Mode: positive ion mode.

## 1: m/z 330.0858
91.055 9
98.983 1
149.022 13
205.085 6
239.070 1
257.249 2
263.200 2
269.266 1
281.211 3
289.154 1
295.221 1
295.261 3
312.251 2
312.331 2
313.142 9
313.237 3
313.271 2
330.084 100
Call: The ion is C17H13N3NaO3+. Another ion of the same compound would help confirm this. RT 1.2 min.

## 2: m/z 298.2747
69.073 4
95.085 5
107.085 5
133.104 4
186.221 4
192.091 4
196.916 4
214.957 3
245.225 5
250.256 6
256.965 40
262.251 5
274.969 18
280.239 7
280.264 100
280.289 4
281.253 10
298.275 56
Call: Tentative composition C18H36NO2+. This scan alone may not settle the call. RT 1.3 min.
Peak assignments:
  298.275 C18H36NO2+ (precursor)
  280.264 C18H34NO+ (loss of H2O)
  262.251 C18H32N+ (loss of 2 H2O)
  245.225 C18H29+ (loss of 2 H2O + NH3)
  107.085 C8H11+
  95.085 C7H11+

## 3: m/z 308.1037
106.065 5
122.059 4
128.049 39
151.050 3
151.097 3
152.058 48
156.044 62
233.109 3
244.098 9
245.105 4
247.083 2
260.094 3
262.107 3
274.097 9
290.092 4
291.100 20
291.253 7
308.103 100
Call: Likely Toluidine red, Cc1ccc(N=Nc2c(O)ccc3ccccc23)c([N+](=O)[O-])c1 (C17H13N3O3, [M+H]+). Class: Naphthalenes. RT 1.3 min.
Candidates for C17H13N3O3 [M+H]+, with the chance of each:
  Toluidine red, Cc1ccc(N=Nc2c(O)ccc3ccccc23)c([N+](=O)[O-])c1 (0.72)
  1-[(2-methyl-4-nitrophenyl)diazenyl]naphthalen-2-ol, Cc1cc([N+](=O)[O-])ccc1N=Nc1c(O)ccc2ccccc12 (0.04)
  1-[(3-methyl-4-nitrophenyl)diazenyl]naphthalen-2-ol, Cc1cc(N=Nc2c(O)ccc3ccccc23)ccc1[N+](=O)[O-] (0.04)
  1-[(4-methyl-3-nitrophenyl)diazenyl]naphthalen-2-ol, Cc1ccc(N=Nc2c(O)ccc3ccccc23)cc1[N+](=O)[O-] (0.03)
  none of these (0.17)
Peak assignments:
  308.103 C17H14N3O3+ (precursor)
  291.100 C17H13N3O2+•
  290.092 C17H12N3O2+ (loss of H2O)
  156.044 C10H6NO+
  152.058 C7H8N2O2+•
  151.050 C7H7N2O2+
  128.049 C9H6N+
  122.059 C7H8NO+
  106.065 C7H8N+

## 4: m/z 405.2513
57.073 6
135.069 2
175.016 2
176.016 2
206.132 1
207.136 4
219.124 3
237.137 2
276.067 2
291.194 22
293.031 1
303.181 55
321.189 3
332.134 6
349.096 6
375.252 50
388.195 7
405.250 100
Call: Ion C21H33N4O4+, likely [M+H]+ of C21H32N4O4; structure open. RT 1.3 min.
Candidates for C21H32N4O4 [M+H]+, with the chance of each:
  CC(C)(C)C(=O)Nc1cc(NC(=O)C(C)(C)C)c(NC(=O)C(C)(C)C)cc1N=O (in silico) (0.11)
  CC(C)(C)C(=O)Nc1cc(NC(=O)C(C)(C)C)c(N=O)c(NC(=O)C(C)(C)C)c1 (in silico) (0.08)
  none of these (0.81)
Peak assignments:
  405.250 C21H33N4O4+ (precursor)
  303.181 C16H23N4O2+
  291.194 C18H27O3+
  219.124 C11H15N4O+

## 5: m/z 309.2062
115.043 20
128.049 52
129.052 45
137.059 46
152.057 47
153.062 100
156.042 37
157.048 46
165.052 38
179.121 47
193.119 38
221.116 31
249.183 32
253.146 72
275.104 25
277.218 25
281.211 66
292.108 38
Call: Precursor loses CO to 281.211, C2H4O2 to 249.183. Small ions: 128.049 C9H6N+. No formula scored well. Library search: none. RT 1.4 min.

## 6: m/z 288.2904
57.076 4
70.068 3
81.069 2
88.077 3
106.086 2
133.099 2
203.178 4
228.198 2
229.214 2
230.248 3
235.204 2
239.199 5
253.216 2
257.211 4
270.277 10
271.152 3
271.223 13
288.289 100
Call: Tentative composition C17H38NO2+. This spectrum alone may not be enough to confirm it. RT 1.4 min.

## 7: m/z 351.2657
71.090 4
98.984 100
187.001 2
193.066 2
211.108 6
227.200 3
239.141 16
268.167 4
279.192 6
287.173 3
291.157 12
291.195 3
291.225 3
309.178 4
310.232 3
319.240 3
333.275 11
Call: Tentative formulas, best first: C18H40O4P+ (score 0.20, explains 47%). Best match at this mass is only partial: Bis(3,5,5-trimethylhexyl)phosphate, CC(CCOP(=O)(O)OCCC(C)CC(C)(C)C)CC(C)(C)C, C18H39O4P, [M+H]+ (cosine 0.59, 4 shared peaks). RT 1.4 min.

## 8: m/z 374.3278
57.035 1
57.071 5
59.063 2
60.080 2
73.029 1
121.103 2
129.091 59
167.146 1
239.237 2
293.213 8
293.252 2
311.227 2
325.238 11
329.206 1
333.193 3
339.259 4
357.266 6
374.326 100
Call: Tentative formulas, best first: C21H44NO4+ (score 0.14, explains 33%). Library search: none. RT 1.5 min.

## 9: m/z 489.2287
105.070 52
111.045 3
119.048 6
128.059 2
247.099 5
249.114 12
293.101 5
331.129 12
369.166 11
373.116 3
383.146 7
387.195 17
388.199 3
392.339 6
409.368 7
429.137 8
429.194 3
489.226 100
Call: Small ions: 111.045 C6H7O2+, 105.070 C8H9+. No formula scored well. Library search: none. RT 1.5 min.

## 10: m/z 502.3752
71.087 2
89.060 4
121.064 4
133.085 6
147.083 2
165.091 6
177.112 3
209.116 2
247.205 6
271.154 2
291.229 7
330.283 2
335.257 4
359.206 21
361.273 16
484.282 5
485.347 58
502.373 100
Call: Ion C27H52NO7+, likely [M+NH4]+ of C27H48O7; structure open. Class: Benzene and substituted derivatives. RT 1.5 min.
Candidates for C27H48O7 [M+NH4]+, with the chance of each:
  CCCCCCC(C)(C)c1ccc(OCCOCCOCCOCCOCCOCCO)cc1 (0.13)
  CCCCCCCCCc1ccc(OCCOCCOCCOCCOCCOCCO)cc1 (0.12)
  none of these (0.75)
Peak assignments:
  502.373 C27H52NO7+ (precursor)
  485.347 C27H49O7+ (loss of NH3)
  359.206 C18H31O7+
  247.205 C17H27O+
  165.091 C10H13O2+
  121.064 C8H9O+

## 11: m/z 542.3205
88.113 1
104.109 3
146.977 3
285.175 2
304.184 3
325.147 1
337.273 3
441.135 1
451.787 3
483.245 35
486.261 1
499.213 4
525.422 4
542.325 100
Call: Ion C26H50NNaO7P+, likely [M+Na]+ of C26H50NO7P; structure open. Class: Glycerophospholipids. RT 1.5 min.
Peak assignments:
  542.325 C26H50NNaO7P+ (precursor)
  483.245 C23H41NaO7P+ (loss of C3H9N)

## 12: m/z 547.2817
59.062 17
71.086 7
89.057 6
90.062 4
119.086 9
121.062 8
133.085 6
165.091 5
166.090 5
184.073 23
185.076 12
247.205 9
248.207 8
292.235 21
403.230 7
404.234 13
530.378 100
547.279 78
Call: Small ions: 119.086 C9H11+, 71.086 C5H11+. No formula scored well. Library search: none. RT 1.5 min.

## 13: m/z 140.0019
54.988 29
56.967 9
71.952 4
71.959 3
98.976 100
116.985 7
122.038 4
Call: Likely inorganic or metal-containing ion. RT 1.5 min.

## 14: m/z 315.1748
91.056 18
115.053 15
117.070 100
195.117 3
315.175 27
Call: Tentative composition C23H23O+. RT 1.5 min.
Peak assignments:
  315.175 C23H23O+ (precursor)
  117.070 C9H9+
  115.053 C9H7+

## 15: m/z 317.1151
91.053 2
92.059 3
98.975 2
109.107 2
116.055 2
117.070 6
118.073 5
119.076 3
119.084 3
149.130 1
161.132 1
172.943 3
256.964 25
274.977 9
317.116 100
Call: Small ions: 161.132 C12H17+, 117.070 C9H9+. No formula scored well. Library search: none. RT 1.5 min.

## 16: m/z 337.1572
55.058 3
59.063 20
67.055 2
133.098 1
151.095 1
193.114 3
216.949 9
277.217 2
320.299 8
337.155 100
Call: Tentative composition C23H22NaO+. Another ion of the same compound would help confirm this. RT 1.5 min.

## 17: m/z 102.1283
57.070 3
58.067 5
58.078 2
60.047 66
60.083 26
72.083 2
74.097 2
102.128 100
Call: Tentative composition C6H16N+. Possibly formed in the source. RT 1.6 min.

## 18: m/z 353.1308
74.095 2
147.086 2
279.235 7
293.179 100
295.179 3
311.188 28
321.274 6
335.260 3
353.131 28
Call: Tentative composition C23H22KO+. Another ion of the same compound would help confirm this. RT 1.6 min.

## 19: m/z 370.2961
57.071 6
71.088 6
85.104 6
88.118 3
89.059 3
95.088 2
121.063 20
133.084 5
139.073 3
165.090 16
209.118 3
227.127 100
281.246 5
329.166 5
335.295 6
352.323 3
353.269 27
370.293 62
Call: Tentative composition C21H40NO4+. This spectrum alone may not be enough to confirm it. RT 1.6 min.
Peak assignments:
  370.293 C21H40NO4+ (precursor)
  353.269 C21H37O4+ (loss of NH3)
  281.246 C18H33O2+ (loss of C3H7NO2)
  227.127 C12H19O4+
  165.090 C10H13O2+

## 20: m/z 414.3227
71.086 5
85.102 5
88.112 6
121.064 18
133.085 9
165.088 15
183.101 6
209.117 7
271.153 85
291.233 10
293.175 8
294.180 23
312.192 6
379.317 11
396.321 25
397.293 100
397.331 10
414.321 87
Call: Tentatively CCCCCCC(C)(C)c1ccc(OCCOCCOCCOCCO)cc1 or a related isomer (C23H40O5, [M+NH4]+). RT 1.6 min.
Candidates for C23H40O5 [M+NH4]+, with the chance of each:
  CCCCCCC(C)(C)c1ccc(OCCOCCOCCOCCO)cc1 (0.43)
  nonoxynol 4, CCCCCCCCCc1ccc(OCCOCCOCCOCCO)cc1 (0.14)
  CCCCCC(C)(CC)c1ccc(OCCOCCOCCOCCO)cc1 (0.03)
  none of these (0.40)
Peak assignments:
  414.321 C23H44NO5+ (precursor)
  397.293 C23H41O5+ (loss of NH3)
  271.153 C14H23O5+
  209.117 C12H17O3+
  183.101 C10H15O3+
  121.064 C8H9O+
  85.102 C6H13+
  71.086 C5H11+

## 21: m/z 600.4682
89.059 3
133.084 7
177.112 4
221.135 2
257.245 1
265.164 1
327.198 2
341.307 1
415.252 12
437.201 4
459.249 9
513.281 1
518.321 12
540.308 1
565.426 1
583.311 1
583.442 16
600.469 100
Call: Tentatively Polidocanol, CCCCCCCCCCCCOCCOCCOCCOCCOCCOCCOCCOCCOCCO or a related isomer (C30H62O10, [M+NH4]+). RT 1.6 min.
Candidates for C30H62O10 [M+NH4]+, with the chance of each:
  Polidocanol, CCCCCCCCCCCCOCCOCCOCCOCCOCCOCCOCCOCCOCCO (0.64)
  CCCCCCCCCCC(C)OCCOCCOCCOCCOCCOCCOCCOCCOCCO (in silico) (0.03)
  none of these (0.33)
Peak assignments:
  600.469 C30H66NO10+ (precursor)
  583.442 C30H63O10+ (loss of NH3)
  415.252 C18H39O10+
  265.164 C12H25O6+
  177.112 C8H17O4+
  89.059 C4H9O2+

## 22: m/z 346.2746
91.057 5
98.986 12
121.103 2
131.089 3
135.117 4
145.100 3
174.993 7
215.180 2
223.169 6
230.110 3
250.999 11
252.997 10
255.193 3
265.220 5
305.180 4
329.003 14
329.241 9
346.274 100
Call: Tentative composition C22H36NO2+. RT 1.6 min.

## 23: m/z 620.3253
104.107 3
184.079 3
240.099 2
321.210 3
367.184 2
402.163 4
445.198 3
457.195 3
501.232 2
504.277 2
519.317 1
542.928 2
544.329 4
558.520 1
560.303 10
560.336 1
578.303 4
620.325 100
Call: Precursor loses C2H4O2 to 560.303. Small ions: 104.107 C5H14NO+. Commonly read as 104.107 (choline), though other structures fit. No formula scored well. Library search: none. RT 1.6 min.

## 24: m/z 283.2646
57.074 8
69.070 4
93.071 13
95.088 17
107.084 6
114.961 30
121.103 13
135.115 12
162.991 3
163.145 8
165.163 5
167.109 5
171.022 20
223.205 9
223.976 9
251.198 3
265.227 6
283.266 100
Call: Tentative composition C18H35O2+. RT 1.7 min.

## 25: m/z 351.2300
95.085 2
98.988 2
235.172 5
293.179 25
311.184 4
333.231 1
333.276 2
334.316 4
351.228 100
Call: Tentative composition C22H32NaO2+. Another ion of the same compound would help confirm this. RT 1.7 min.

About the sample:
Run type: pooled QC
Method: QTOF positive mode
Title: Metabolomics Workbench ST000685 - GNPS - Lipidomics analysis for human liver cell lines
Keywords: Metabolomics Workbench, ST000685, MS analysis
